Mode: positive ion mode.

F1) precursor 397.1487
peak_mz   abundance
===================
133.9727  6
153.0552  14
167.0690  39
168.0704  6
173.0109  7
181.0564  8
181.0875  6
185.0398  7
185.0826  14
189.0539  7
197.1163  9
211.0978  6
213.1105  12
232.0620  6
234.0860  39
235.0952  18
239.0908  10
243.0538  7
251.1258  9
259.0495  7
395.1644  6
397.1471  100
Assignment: Best ion formula, uncertain: C17H26NaO9+. This ion alone may not settle the call. Estimated probability 0.61. It comes off at 2.4 min.
Annotated peaks: 397.1471 = C17H26NaO9+ precursor; 251.1258 = C12H20NaO4+ loss of C5H6O5; 239.0908 = C10H16NaO5+ loss of C7H10O4; 235.0952 = C11H16NaO4+ loss of C6H10O5; 234.0860 = C11H15NaO4+•; 213.1105 = C9H18NaO4+ loss of C8H8O5; 211.0978 = C11H15O4+ loss of C6H11NaO5; 197.1163 = C9H18NaO3+; 189.0539 = C9H10NaO3+; 185.0826 = C9H13O4+; 181.0875 = C10H13O3+; 167.0690 = C7H12NaO3+; 153.0552 = C8H9O3+

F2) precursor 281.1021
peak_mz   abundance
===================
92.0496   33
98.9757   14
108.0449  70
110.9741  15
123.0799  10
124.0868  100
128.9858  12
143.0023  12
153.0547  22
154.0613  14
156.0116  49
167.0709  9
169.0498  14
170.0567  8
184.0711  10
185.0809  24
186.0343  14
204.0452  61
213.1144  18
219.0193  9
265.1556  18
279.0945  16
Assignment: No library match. No formula scored well. Low-mass fragments fit 154.0613 C6H8N3O2+, 92.0496 C6H6N+. It comes off at 2.5 min.

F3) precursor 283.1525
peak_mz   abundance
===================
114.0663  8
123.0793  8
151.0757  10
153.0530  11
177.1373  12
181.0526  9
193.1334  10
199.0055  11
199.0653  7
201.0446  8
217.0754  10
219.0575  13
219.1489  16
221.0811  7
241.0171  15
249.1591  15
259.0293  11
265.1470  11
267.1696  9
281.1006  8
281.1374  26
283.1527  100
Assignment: Best ion formula, uncertain: C13H24NaO5+. This spectrum alone may not be enough to confirm it. It comes off at 2.4 min.

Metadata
Organism listed for the study: Mus musculus
Acquired on: impact
Preparation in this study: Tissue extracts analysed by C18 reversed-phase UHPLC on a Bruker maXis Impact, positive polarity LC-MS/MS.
Method: C18 RP-UHPLC positive maXis Impact
Keywords: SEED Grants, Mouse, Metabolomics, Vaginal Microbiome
